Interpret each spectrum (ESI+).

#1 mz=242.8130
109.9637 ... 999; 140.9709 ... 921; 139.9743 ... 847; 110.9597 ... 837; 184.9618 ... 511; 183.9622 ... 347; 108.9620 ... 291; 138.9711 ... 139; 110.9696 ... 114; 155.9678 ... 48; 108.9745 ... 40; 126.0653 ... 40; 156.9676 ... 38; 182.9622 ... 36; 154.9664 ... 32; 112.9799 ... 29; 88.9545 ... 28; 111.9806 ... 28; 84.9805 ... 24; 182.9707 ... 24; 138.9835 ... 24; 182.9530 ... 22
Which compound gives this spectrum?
Likely inorganic or metal-containing ion. (p = 0.80). RT = 22 s

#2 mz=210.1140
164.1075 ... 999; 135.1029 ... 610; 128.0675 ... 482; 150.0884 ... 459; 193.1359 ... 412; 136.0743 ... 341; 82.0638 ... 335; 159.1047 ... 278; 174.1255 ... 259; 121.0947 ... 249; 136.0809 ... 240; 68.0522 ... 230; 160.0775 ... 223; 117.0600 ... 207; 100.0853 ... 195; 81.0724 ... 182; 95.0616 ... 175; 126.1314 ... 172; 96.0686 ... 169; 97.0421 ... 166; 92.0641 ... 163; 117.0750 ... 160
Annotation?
Tentative composition C11H16NO3+. Some main peaks are unassigned, so the spectrum may be mixed. RT = 146 s

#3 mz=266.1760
110.0961 ... 999 [C7H12N+]; 152.1440 ... 956 [C10H18N+]; 192.1756 ... 931 [C13H22N+ (loss of C2H2O3)]; 185.0920 ... 411; 121.0655 ... 374 [C8H9O+]; 139.0732 ... 370; 83.0619 ... 212; 123.0798 ... 203 [C8H11O+]; 220.1342 ... 200 [C13H18NO2+ (loss of C2H6O)]; 208.1699 ... 186 [C13H22NO+ (loss of C2H2O2)]; 108.0775 ... 184; 185.1040 ... 181; 167.0741 ... 173; 248.1650 ... 154 [C15H22NO2+ (loss of H2O)]; 139.0887 ... 151; 166.1324 ... 151; 149.0667 ... 146; 184.1344 ... 143 [C10H18NO2+ (loss of C5H6O)]; 95.0648 ... 137; 155.0808 ... 134; 112.1083 ... 132; 149.0232 ... 130
What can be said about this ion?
Tentative composition C15H24NO3+. (p = 0.69). RT = 192 s

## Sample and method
Source given for the study: cover crops
Preparation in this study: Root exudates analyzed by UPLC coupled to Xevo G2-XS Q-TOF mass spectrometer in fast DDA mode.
Study design: Root exudates of about 19 cover crop species were profiled by untapped LC-MS/MS in data-dependent acquisition mode. Each species has about three replicates, alongside pooled QC and blank samples. The design supports comparing exudate profiles between species.
Material: root exudate
Dataset: CoverCrop RootExudates LCMS/MS DDA
MassIVE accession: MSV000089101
